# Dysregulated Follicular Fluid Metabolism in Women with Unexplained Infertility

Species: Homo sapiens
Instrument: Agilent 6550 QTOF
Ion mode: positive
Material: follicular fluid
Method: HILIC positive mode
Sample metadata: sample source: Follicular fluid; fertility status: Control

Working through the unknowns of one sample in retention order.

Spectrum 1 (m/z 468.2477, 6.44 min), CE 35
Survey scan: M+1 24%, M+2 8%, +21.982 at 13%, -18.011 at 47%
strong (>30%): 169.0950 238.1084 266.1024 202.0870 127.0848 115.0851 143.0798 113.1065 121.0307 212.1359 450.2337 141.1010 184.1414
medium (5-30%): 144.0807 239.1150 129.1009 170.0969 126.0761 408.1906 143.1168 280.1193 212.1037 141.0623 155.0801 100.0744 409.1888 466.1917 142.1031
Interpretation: Fragments with one fitting formula: 169.0950 C8H13N2O2+, 155.0801 C7H11N2O2+, 143.0798 C6H11N2O2+, 141.1010 C7H13N2O+, 129.1009 C6H13N2O+, 127.0848 C6H11N2O+, 115.0851 C5H11N2O+, 100.0744 C5H10NO+. No formula scored well. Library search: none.

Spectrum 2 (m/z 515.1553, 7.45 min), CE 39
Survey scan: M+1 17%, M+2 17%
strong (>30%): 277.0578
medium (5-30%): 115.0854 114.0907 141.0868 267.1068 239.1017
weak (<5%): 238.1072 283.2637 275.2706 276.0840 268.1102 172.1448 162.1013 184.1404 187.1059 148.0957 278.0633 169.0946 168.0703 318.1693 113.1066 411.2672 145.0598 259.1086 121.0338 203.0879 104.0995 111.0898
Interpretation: Ion formula probably C16H36KN4O8S2+. This ion alone may not settle the call.

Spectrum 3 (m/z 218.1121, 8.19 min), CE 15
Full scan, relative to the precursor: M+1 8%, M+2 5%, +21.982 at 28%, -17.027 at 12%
strong (>30%): 130.0482 [C5H8NO3+ loss of C3H8N2O] 147.0755 [C5H11N2O3+ loss of C3H5NO]
medium (5-30%): 184.0596
weak (<5%): 201.0847 [C8H13N2O4+ loss of NH3] 218.1110 [C8H16N3O4+ precursor] 131.0519 102.0526 101.0698 110.0571 116.9953 120.0435 148.0769 113.0040 172.1058 155.0757 160.0464
Interpretation: [M+H]+ of C8H15N3O4; a weak lead is Alanyl-l-glutamine, CC(N)C(=O)NC(CCC(N)=O)C(=O)O or something close to it. Likely class: Carboxylic acids and derivatives.
Candidates for C8H15N3O4 [M+H]+, with the chance of each: Alanyl-l-glutamine, CC(N)C(=O)NC(CCC(N)=O)C(=O)O 0.61; other 0.39

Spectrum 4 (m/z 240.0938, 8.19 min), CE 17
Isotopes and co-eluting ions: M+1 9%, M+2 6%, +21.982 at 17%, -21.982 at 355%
strong (>30%): 240.0934 [C8H15N3NaO4+ precursor] 169.0566 [C5H10N2NaO3+ loss of C3H5NO] 152.0309 [C5H7NNaO3+ loss of C3H8N2O]
medium (5-30%): 151.0471 131.1156 [C6H15N2O+] 180.0242 [C6H7NNaO4+ loss of C2H8N2] 123.0522 [C4H8N2NaO+] 223.0697 119.0752 206.0390 204.1010 112.0350 [C3H7NNaO2+] 154.0503 102.0910 [C5H12NO+] 184.1828 128.1399 169.1422
weak (<5%): 134.0562 [C6H9NNaO+] 102.0531 [C4H8NO2+] 114.0494 112.0977 121.9089 222.0837 143.1148 108.9976 153.0354 125.0940 100.1099
Interpretation: [M+Na]+ of C8H15N3O4; a weak lead is Alanyl-l-glutamine, CC(N)C(=O)NC(CCC(N)=O)C(=O)O or something close to it. This ion alone may not settle the call.

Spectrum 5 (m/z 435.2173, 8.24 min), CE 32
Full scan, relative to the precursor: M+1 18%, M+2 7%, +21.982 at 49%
strong (>30%): 147.0744 [C5H11N2O3+] 130.0479 [C5H8NO3+]
medium (5-30%): 184.0582 [C8H10NO4+] 218.1115 [C8H16N3O4+] 201.0849 [C8H13N2O4+] 169.0950 [C8H13N2O2+]
weak (<5%): 166.0460 119.0853 148.0785 170.1264 [C8H16N3O+] 219.1150 131.0517 158.1274 155.0795 266.1029 183.0739 101.0706 164.0778 121.0289 433.2015 334.1763 159.9607 113.1059 129.1014 281.1473 202.0908 102.0744 320.1609
Interpretation: [2M+H]+ of C8H15N3O4; a weak lead is Alanyl-l-glutamine, CC(N)C(=O)NC(CCC(N)=O)C(=O)O or something close to it. Likely class: Carboxylic acids and derivatives. This ion alone may not settle the call.

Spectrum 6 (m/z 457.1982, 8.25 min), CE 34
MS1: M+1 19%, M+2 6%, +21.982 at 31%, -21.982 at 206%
strong (>30%): 240.0928 [C8H15N3NaO4+] 169.0562 [C5H10N2NaO3+] 239.1029 [C14H13N3O+•]
medium (5-30%): 152.0299 [C5H7NNaO3+] 151.0461 [C5H8N2NaO2+] 130.0477 [C5H8NO3+] 206.0397 [C8H9NNaO4+] 147.0733 180.0242 [C6H7NNaO4+] 241.0998 115.0861 [C5H11N2O+] 196.0931 100.0751 [C5H10NO+] 262.1288 235.0596 [C13H7N4O+] 131.1169 [C6H15N2O+] 159.0470
weak (<5%): 197.0922 [C12H14NaO+] 129.0668 135.0057 222.0881 197.1320 141.1012 [C7H13N2O+] 279.0555 [C10H12N2NaO6+] 253.1294 184.0632 236.0610 156.1096
Interpretation: [2M+Na]+ of C8H15N3O4; a weak lead is Alanyl-l-glutamine, CC(N)C(=O)NC(CCC(N)=O)C(=O)O or something close to it. This ion alone may not settle the call.

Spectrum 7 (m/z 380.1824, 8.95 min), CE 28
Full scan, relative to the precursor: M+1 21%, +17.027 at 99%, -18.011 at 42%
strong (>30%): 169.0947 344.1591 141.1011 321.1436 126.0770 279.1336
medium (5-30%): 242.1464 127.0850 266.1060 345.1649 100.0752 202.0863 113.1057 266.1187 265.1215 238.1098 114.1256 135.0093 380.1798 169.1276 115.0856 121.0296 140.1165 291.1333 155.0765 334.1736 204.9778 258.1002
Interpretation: Mass differences fit 2 H2O to 344.1591. Fragments with one fitting formula: 141.1011 C7H13N2O+, 140.1165 C7H14N3+, 127.0850 C6H11N2O+, 115.0856 C5H11N2O+, 113.1057 C6H13N2+. No formula scored well. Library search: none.

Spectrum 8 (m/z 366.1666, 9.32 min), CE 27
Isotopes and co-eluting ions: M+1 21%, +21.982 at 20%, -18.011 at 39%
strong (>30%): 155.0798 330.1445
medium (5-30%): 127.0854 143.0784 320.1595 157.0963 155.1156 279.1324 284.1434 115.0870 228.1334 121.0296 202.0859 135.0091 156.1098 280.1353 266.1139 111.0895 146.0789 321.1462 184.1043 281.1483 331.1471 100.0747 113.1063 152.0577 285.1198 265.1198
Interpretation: Mass differences fit 2 H2O to 330.1445, CH2O2 to 320.1595. Fragments with one fitting formula: 155.0798 C7H11N2O2+, 127.0854 C6H11N2O+, 113.1063 C6H13N2+, 100.0747 C5H10NO+. Formula candidates: C14H28N3O6S+ (score 0.11, explains 44%). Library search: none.
